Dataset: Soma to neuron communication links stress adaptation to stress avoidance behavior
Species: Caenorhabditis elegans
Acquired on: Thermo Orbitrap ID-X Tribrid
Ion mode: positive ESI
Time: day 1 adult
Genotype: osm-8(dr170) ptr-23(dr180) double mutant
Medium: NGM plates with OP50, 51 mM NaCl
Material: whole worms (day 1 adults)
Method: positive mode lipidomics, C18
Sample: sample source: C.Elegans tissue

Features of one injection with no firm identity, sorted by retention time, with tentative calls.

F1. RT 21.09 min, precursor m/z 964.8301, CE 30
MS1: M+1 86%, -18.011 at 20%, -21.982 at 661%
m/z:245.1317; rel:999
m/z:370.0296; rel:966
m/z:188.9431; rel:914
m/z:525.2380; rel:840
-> Tentative composition C62H110NO6+. This scan alone may not settle the call.

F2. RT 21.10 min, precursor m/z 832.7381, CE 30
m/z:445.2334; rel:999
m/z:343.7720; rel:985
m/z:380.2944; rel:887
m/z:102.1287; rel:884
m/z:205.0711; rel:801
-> Tentative composition C52H98NO6+. This scan alone may not settle the call.

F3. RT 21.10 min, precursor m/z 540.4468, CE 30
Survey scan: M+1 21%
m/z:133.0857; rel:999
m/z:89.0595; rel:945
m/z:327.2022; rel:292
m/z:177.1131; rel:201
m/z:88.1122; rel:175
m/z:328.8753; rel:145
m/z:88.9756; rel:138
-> [M+NH4]+ of C28H58O8; a weak lead is CCCCCCCCCCCCCCOCCOCCOCCOCCOCCOCCOCCO or something close to it.
Possible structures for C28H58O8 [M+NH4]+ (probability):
- CCCCCCCCCCCCCCOCCOCCOCCOCCOCCOCCOCCO 0.59
- other 0.41

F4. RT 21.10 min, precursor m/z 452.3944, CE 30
m/z:89.0597; rel:999
m/z:133.0860; rel:778
m/z:88.1120; rel:632
m/z:239.1485; rel:622; ann:C10H23O6+
m/z:162.1794; rel:408
m/z:120.9948; rel:393
m/z:109.0578; rel:318
-> Tentative composition C24H54NO6+.

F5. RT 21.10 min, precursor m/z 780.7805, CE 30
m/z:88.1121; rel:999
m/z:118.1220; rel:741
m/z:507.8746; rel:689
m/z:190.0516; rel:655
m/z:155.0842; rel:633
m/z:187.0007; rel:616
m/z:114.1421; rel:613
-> Tentative composition C50H102NO4+.

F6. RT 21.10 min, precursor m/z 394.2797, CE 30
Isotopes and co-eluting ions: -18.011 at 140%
m/z:88.1119; rel:999; ann:C5H14N+
m/z:195.1224; rel:925; ann:C8H19O5+
m/z:89.0600; rel:833; ann:C4H9O2+
m/z:139.0397; rel:694; ann:C7H7O3+
m/z:124.0147; rel:633; ann:C6H4O3+•
m/z:110.1220; rel:607
-> Tentative composition C19H40NO7+.

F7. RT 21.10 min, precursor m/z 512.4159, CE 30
m/z:133.0860; rel:999; ann:C6H13O3+
m/z:134.0887; rel:878
m/z:89.0594; rel:798; ann:C4H9O2+
m/z:293.3289; rel:748
-> Likely formula C26H54O8 ([M+NH4]+, ion C26H58NO8+).
Possible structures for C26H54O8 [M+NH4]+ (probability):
- Dodecylheptaglycol, CCCCCCCCCCCCOCCOCCOCCOCCOCCOCCOCCO 0.29
- CCCCCCOCCOCCOCCOCCOCCOCCOCCOCCCCCC 0.10
- CCCCCCCOCCOCCOCCOCCOCCOCCOCCOCCCCC 0.07
- other 0.54

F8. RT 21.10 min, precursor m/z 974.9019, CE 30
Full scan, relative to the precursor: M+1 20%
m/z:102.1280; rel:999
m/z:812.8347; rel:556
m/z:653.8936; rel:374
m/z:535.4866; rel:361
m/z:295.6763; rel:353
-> Tentative composition C62H118NO6+. The selected precursor is its M+2 isotope peak.

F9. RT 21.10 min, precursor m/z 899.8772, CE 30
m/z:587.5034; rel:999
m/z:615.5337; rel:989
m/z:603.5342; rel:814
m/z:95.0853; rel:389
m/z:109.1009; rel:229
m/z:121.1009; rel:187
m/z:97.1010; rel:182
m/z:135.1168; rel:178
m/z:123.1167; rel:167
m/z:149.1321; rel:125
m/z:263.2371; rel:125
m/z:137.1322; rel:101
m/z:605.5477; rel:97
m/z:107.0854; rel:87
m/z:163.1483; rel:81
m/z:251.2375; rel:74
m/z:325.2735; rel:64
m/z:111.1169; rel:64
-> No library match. No confident formula. Low-mass fragments fit 163.1483 C12H19+, 149.1321 C11H17+, 137.1322 C10H17+, 135.1168 C10H15+, 123.1167 C9H15+, 121.1009 C9H13+, 111.1169 C8H15+, 109.1009 C8H13+, 107.0854 C8H11+, 97.1010 C7H13+, 95.0853 C7H11+.

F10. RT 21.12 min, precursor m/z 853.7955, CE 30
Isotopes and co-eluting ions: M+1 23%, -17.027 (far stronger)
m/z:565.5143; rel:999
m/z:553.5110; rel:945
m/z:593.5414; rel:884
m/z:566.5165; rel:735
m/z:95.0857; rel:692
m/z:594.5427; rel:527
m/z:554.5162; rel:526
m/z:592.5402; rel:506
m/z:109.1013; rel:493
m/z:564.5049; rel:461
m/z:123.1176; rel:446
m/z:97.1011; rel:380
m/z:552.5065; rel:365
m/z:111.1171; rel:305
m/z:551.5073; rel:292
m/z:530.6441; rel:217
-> Tentative composition C52H105N2O6+. This ion alone may not settle the call.

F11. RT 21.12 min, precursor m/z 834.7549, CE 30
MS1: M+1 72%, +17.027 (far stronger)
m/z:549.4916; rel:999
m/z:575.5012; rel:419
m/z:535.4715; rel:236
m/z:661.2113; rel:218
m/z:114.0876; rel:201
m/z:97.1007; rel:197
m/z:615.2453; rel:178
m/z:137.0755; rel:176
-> Tentative composition C52H100NO6+.

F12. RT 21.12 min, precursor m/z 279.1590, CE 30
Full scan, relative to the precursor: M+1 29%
m/z:149.0233; rel:999; ann:C8H5O3+
m/z:117.8473; rel:112
m/z:102.0410; rel:109
-> Likely formula C16H22O4 ([M+H]+, ion C16H23O4+). Class: Benzene and substituted derivatives.
Possible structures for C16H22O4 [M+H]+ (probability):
- Dibutyl phthalate, CCCCOC(=O)c1ccccc1C(=O)OCCCC 0.26
- Octyl hydrogen phthalate, CCCCCCCCOC(=O)c1ccccc1C(=O)O 0.07
- Diisobutyl phthalate, CC(C)COC(=O)c1ccccc1C(=O)OCC(C)C 0.06
- other 0.61

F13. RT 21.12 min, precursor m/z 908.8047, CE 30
m/z:102.1274; rel:999; ann:C6H16N+
m/z:828.8926; rel:60
m/z:550.5485; rel:58
m/z:517.3520; rel:58
m/z:590.3345; rel:56
m/z:784.8350; rel:54
m/z:274.2697; rel:49
-> Tentative composition C59H106NO5+. This ion alone may not settle the call. The spectrum may be mixed.

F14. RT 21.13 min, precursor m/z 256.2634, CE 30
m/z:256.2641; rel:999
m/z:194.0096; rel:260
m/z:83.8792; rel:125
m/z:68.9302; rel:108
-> Tentative composition C16H34NO+. May be an in-source fragment.

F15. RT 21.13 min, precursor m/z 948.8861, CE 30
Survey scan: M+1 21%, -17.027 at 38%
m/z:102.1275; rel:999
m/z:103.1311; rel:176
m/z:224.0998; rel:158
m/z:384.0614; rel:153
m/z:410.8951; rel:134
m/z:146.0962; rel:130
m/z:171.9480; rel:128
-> Tentative composition C60H116NO6+. The selected precursor is its M+2 isotope peak.

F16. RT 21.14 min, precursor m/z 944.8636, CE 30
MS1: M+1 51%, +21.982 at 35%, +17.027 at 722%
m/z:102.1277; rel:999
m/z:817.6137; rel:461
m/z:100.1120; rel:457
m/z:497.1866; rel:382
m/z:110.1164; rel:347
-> Tentative composition C60H114NO6+.

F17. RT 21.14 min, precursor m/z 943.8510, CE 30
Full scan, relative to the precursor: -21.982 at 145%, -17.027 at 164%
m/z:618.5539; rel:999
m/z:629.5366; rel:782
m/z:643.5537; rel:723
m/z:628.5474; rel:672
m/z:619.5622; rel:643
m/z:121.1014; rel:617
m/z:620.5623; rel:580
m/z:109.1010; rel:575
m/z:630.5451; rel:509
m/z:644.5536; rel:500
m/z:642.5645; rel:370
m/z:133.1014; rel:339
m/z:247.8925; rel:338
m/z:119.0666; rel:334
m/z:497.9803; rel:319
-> Composition C60H112NO6+; not identified further. The selected precursor is its M+1 isotope peak.

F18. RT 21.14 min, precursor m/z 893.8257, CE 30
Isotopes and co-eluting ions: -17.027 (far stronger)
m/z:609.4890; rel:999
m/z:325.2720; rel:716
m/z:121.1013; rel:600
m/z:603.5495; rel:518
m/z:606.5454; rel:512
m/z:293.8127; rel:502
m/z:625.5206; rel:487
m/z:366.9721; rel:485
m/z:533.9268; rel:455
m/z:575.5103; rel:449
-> Tentative composition C55H109N2O6+. This ion alone may not settle the call.

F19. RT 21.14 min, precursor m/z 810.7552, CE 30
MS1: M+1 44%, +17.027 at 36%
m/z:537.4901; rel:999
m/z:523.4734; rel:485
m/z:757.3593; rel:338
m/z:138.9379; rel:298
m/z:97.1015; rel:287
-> Composition C50H100NO6+; not identified further.

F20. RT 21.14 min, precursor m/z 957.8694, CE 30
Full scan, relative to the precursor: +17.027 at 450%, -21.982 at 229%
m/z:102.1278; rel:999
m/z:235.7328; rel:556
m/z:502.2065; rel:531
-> Tentative composition C61H114NO6+. The selected precursor is its M+1 isotope peak.

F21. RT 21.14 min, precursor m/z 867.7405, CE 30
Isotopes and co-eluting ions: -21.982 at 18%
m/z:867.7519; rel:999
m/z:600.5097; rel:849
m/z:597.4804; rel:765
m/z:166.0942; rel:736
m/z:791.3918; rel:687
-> Tentative composition C54H100NaO6+. This scan alone may not settle the call.

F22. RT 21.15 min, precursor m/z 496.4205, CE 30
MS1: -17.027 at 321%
m/z:89.0593; rel:999
m/z:133.0858; rel:929
m/z:283.1746; rel:427; ann:C12H27O7+
m/z:387.7628; rel:216
m/z:436.1143; rel:187
m/z:129.0083; rel:166
-> Likely formula C26H54O7 ([M+NH4]+, ion C26H58NO7+).
Possible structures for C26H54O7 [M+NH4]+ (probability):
- 3,6,9,12,15,18-Hexaoxadotriacontan-1-ol, CCCCCCCCCCCCCCOCCOCCOCCOCCOCCOCCO 0.30
- CCCCCCCCCCCCC(C)OCCOCCOCCOCCOCCOCCO (in silico) 0.07
- other 0.63

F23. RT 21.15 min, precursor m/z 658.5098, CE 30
m/z:133.0859; rel:999; ann:C6H13O3+
m/z:89.0595; rel:972; ann:C4H9O2+
m/z:177.1120; rel:186; ann:C8H17O4+
m/z:87.0440; rel:140; ann:C4H7O2+
m/z:72.8757; rel:137
m/z:79.9976; rel:108
-> Likely formula C33H68O11 ([M+NH4]+, ion C33H72NO11+). Class: Organooxygen compounds.
Possible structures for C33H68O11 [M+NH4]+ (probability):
- C13-Alcohol-10-ethoxylate, CCCCCCCCCCCCCOCCOCCOCCOCCOCCOCCOCCOCCOCCOCCO 0.23
- CCCCCCCCCCCC(C)OCCOCCOCCOCCOCCOCCOCCOCCOCCOCCO 0.20
- CC(C)CCCCCCCCCCOCCOCCOCCOCCOCCOCCOCCOCCOCCOCCO 0.05
- other 0.52

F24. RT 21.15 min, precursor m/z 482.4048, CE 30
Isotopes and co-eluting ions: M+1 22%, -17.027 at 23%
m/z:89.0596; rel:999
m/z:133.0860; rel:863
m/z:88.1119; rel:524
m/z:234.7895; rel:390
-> Composition C25H56NO7+; not identified further. Class: Organooxygen compounds. This scan alone may not settle the call.

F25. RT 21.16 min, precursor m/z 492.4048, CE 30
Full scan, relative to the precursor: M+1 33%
m/z:102.1276; rel:999; ann:C6H16N+
m/z:88.1123; rel:40; ann:C5H14N+
-> Tentative composition C30H54NO4+.
